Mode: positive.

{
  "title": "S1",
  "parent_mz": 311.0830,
  "msms": [[92.050, 5, "C6H6N+ (piece *c1ccc(N)cc1)"], [108.045, 36, "C6H6NO+"], [141.054, 5, "C7H9O3+"], [154.059, 12, "C6H8N3O2+ (piece *Nc1cc(OC)nc(OC)n1)"], [155.067, 9], [156.011, 41, "C6H6NO2S+ (piece *S(=O)(=O)c1ccc(N)cc1)"], [156.076, 100, "C6H10N3O2+ (piece *Nc1cc(OC)nc(OC)n1)"], [157.078, 7], [173.056, 9, "C6H9N2O4+"], [218.023, 8, "C6H8N3O4S+ (piece *S(=O)(=O)Nc1cc(OC)nc(OC)n1)"], [230.081, 6], [245.101, 18, "C12H13N4O2+ loss of H2O2S"], [311.081, 21, "precursor"]]
}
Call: [M+H]+ of C12H14N4O4S, probably Sulfadimethoxine, COc1cc(NS(=O)(=O)c2ccc(N)cc2)nc(OC)n1. Class: Benzene and substituted derivatives. RT 259 s.
Possible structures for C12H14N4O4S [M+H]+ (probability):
  0.78 Sulfadimethoxine, COc1cc(NS(=O)(=O)c2ccc(N)cc2)nc(OC)n1
  0.09 sulphamoprine, COc1cc(OC)nc(NS(=O)(=O)c2ccc(N)cc2)n1
  0.05 Sulfadoxine, COc1ncnc(NS(=O)(=O)c2ccc(N)cc2)c1OC
  0.08 something else

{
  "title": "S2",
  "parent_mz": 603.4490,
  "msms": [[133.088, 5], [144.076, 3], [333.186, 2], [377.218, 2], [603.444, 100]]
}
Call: Tentative composition C31H64NaO9+. This scan alone may not settle the call. RT 590 s.

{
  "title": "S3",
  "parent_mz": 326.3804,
  "msms": [[184.204, 4, "C12H26N+"], [186.221, 29, "C12H28N+"], [187.224, 3], [326.377, 100, "precursor"]]
}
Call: [M]+ of C22H48N; probably Didecyl-dimethylammonium, CCCCCCCCCC[N+](C)(C)CCCCCCCCCC or a near isomer. Class: Organonitrogen compounds. This scan alone may not settle the call. RT 512 s.
Possible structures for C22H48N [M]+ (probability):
  0.40 Didecyl-dimethylammonium, CCCCCCCCCC[N+](C)(C)CCCCCCCCCC
  0.04 dodecyl-dimethyl-octylazanium, CCCCCCCCCCCC[N+](C)(C)CCCCCCCC
  0.56 something else

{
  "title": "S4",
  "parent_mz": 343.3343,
  "msms": [[186.220, 4], [255.232, 8, "C16H31O2+ loss of C4H12N2"], [282.280, 100, "C18H36NO+ loss of C2H7NO"], [283.281, 19], [326.303, 18, "C20H40NO2+ loss of NH3"], [327.308, 4]]
}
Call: Tentative composition C20H43N2O2+. RT 441 s.
Possible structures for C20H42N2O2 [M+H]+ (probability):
  0.13 N-[2-(2-hydroxyethylamino)ethyl]hexadecanamide, CCCCCCCCCCCCCCCC(=O)NCCNCCO
  0.04 2-(hexadecanoylamino)-N,N-dimethylethanamine oxide, CCCCCCCCCCCCCCCC(=O)NCC[N+](C)(C)[O-]
  0.83 something else

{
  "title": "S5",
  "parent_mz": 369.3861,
  "msms": [[310.307, 4, "C20H40NO+ loss of C3H9N"], [324.325, 100, "C21H42NO+ loss of C2H7N"], [325.327, 18], [369.382, 14, "precursor"]]
}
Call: Ion C23H49N2O+, likely [M+H]+ of C23H48N2O; structure open. RT 504 s.
Possible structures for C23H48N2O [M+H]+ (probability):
  0.30 Stearamidopropyl dimethylamine, CCCCCCCCCCCCCCCCCC(=O)NCCCN(C)C
  0.25 N-[3-(dimethylamino)propyl]-16-methylheptadecanamide, CC(C)CCCCCCCCCCCCCCC(=O)NCCCN(C)C
  0.04 18-(dimethylamino)-N-propyloctadecanamide, CCCNC(=O)CCCCCCCCCCCCCCCCCN(C)C
  0.03 N-[1-(dimethylamino)propan-2-yl]octadecanamide, CCCCCCCCCCCCCCCCCC(=O)NC(C)CN(C)C
  0.38 something else

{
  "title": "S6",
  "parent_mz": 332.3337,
  "msms": [[91.054, 22, "C7H7+"], [92.059, 3], [240.268, 100, "C16H34N+ loss of C7H8"], [241.271, 18], [332.332, 95, "precursor"]]
}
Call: Tentatively Benzyl-dimethyl-tetradecylammonium, CCCCCCCCCCCCCC[N+](C)(C)Cc1ccccc1 or a related isomer (C23H42N, [M]+). RT 492 s.
Possible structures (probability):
  0.36 Benzyl-dimethyl-tetradecylammonium, CCCCCCCCCCCCCC[N+](C)(C)Cc1ccccc1 as [M]+
  0.03 N-benzylhexadecan-1-amine, CCCCCCCCCCCCCCCCNCc1ccccc1 as [M+H]+
  0.61 something else

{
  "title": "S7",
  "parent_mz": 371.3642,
  "msms": [[309.276, 3], [310.311, 100, "C20H40NO+ loss of C2H7NO"], [311.313, 25], [312.316, 4], [354.333, 12, "C22H44NO2+ loss of NH3"], [355.335, 4], [371.365, 3, "precursor"]]
}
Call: Ion C22H47N2O2+, likely [M+H]+ of C22H46N2O2; structure open. RT 483 s.
Possible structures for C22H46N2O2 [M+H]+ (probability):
  0.30 N-[2-(2-hydroxyethylamino)ethyl]octadecanamide, CCCCCCCCCCCCCCCCCC(=O)NCCNCCO
  0.03 N-(2-aminoethyl)-N-(2-hydroxyethyl)octadecanamide, CCCCCCCCCCCCCCCCCC(=O)N(CCN)CCO
  0.67 something else

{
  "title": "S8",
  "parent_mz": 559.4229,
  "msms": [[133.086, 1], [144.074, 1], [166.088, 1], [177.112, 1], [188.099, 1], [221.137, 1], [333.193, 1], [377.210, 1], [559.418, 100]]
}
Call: Ion C29H60NaO8+, likely [M+Na]+ of C29H60O8; structure open. RT 590 s.

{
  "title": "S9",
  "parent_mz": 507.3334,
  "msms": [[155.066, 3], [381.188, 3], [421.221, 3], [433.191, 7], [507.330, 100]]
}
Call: Composition C29H47O7+; not identified further. RT 493 s.

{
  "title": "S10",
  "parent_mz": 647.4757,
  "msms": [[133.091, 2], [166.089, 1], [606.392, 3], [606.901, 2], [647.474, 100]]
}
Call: Tentative composition C33H68NaO10+. This scan alone may not settle the call. RT 587 s.

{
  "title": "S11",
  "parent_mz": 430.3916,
  "msms": [[311.294, 100, "C20H39O2+"], [312.297, 32], [313.300, 3]]
}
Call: Tentatively bis(2-hydroxyethyl)-methyl-(2-octadecanoyloxyethyl)azanium, CCCCCCCCCCCCCCCCCC(=O)OCC[N+](C)(CCO)CCO or a related isomer (C25H52NO4, [M]+). RT 521 s.
Possible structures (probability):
  0.62 bis(2-hydroxyethyl)-methyl-(2-octadecanoyloxyethyl)azanium, CCCCCCCCCCCCCCCCCC(=O)OCC[N+](C)(CCO)CCO as [M]+
  0.04 2-(2-prop-2-enoxyethoxy)ethyl octadecanoate, C=CCOCCOCCOC(=O)CCCCCCCCCCCCCCCCC as [M+NH4]+
  0.03 2-[2-[2-(methylamino)ethoxy]ethoxy]ethyl octadecanoate, CCCCCCCCCCCCCCCCCC(=O)OCCOCCOCCNC as [M+H]+
  0.31 something else

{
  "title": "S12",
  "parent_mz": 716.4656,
  "msms": [[133.086, 6], [166.088, 2], [177.111, 3], [188.102, 3], [210.116, 2, "C8H20NO3S+"], [377.214, 2], [713.456, 2], [716.462, 100, "precursor"]]
}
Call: Tentative composition C34H70NO12S+. This scan alone may not settle the call. RT 579 s.

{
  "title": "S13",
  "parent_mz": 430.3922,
  "msms": [[311.294, 100, "C20H39O2+"], [312.297, 24], [313.300, 5], [430.386, 10, "precursor"]]
}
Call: Tentatively bis(2-hydroxyethyl)-methyl-(2-octadecanoyloxyethyl)azanium, CCCCCCCCCCCCCCCCCC(=O)OCC[N+](C)(CCO)CCO or a related isomer (C25H52NO4, [M]+). RT 524 s.
Possible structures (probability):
  0.62 bis(2-hydroxyethyl)-methyl-(2-octadecanoyloxyethyl)azanium, CCCCCCCCCCCCCCCCCC(=O)OCC[N+](C)(CCO)CCO as [M]+
  0.04 2-(2-prop-2-enoxyethoxy)ethyl octadecanoate, C=CCOCCOCCOC(=O)CCCCCCCCCCCCCCCCC as [M+NH4]+
  0.03 2-[2-[2-(methylamino)ethoxy]ethoxy]ethyl octadecanoate, CCCCCCCCCCCCCCCCCC(=O)OCCOCCOCCNC as [M+H]+
  0.31 something else

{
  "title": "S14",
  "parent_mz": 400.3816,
  "msms": [[311.296, 100, "C20H39O2+ loss of C4H11NO"], [312.299, 37], [313.306, 3], [400.378, 9, "precursor"]]
}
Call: Tentative composition C24H50NO3+. This scan alone may not settle the call. RT 535 s.
Possible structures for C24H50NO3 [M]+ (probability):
  0.33 2-hydroxyethyl-dimethyl-(2-octadecanoyloxyethyl)azanium, CCCCCCCCCCCCCCCCCC(=O)OCC[N+](C)(C)CCO
  0.67 something else

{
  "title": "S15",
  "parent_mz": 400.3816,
  "msms": [[95.087, 3], [311.295, 100, "C20H39O2+ loss of C4H11NO"], [312.297, 25], [313.301, 4], [400.378, 9, "precursor"]]
}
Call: Tentatively 2-hydroxyethyl-dimethyl-(2-octadecanoyloxyethyl)azanium, CCCCCCCCCCCCCCCCCC(=O)OCC[N+](C)(C)CCO or a related isomer (C24H50NO3, [M]+). RT 537 s.
Possible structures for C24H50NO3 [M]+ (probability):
  0.59 2-hydroxyethyl-dimethyl-(2-octadecanoyloxyethyl)azanium, CCCCCCCCCCCCCCCCCC(=O)OCC[N+](C)(C)CCO
  0.41 something else

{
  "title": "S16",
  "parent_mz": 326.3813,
  "msms": [[184.204, 3, "C12H26N+"], [186.221, 23, "C12H28N+"], [187.224, 3], [326.378, 100, "precursor"]]
}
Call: [M]+ of C22H48N; probably Didecyl-dimethylammonium, CCCCCCCCCC[N+](C)(C)CCCCCCCCCC or a near isomer. Class: Organonitrogen compounds. This scan alone may not settle the call. RT 515 s.
Possible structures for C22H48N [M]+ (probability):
  0.77 Didecyl-dimethylammonium, CCCCCCCCCC[N+](C)(C)CCCCCCCCCC
  0.23 something else

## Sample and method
Organism listed for the study: Homo sapiens
MS platform: maXis
Material: child mattress dust
Health: no asthma
Study: Mattress Dust
Accession: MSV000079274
